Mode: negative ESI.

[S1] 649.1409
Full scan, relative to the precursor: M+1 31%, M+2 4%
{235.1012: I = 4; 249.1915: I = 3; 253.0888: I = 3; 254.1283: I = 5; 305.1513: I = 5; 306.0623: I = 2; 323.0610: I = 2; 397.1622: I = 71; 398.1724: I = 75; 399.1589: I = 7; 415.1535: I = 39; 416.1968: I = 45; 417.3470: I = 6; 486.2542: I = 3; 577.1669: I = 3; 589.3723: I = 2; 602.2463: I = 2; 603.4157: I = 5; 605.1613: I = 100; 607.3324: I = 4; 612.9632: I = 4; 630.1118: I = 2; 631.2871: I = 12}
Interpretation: Ranked ion formulas (unconfirmed): C21H35N2O17P2- (score 0.21, explains 78%). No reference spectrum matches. It comes off at 65.4 min. Energy setting: 35.

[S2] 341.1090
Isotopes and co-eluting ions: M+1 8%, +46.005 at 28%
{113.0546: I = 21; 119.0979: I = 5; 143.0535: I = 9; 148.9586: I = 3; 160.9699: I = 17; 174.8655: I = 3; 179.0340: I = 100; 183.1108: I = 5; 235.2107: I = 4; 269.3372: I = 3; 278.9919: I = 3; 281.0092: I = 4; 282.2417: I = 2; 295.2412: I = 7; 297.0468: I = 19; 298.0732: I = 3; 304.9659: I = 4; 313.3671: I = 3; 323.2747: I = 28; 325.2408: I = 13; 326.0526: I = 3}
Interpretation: Ranked ion formulas (unconfirmed): C13H17N4O7- (score 0.11, explains 24%). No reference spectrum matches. It comes off at 64.9 min. Energy setting: 35.

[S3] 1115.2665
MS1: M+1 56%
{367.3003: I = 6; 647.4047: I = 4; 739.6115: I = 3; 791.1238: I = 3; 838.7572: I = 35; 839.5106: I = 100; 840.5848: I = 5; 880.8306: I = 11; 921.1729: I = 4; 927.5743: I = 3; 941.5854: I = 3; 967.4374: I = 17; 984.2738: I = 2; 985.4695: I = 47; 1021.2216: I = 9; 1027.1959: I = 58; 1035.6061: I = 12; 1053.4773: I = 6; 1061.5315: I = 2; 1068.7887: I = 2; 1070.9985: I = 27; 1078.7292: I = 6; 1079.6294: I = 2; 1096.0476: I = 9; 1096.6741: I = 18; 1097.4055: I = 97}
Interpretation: Best ion formula, uncertain: C54H51O26-. Much of the strong signal is not assigned to this ion. It comes off at 62.9 min. Energy setting: 35.

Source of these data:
Listed for the study as a whole: Petroselinum crispum, blank sample
Mass spectrometer: LTQ-FT (Thermo Fisher Scientific)
Sample: treatment: greenhouse grown, 15N labeled; cultivar: Paramount; organism: Petroselinum crispum; tissue: shoot
Dataset: LC-MS analysis of parsley
Accession: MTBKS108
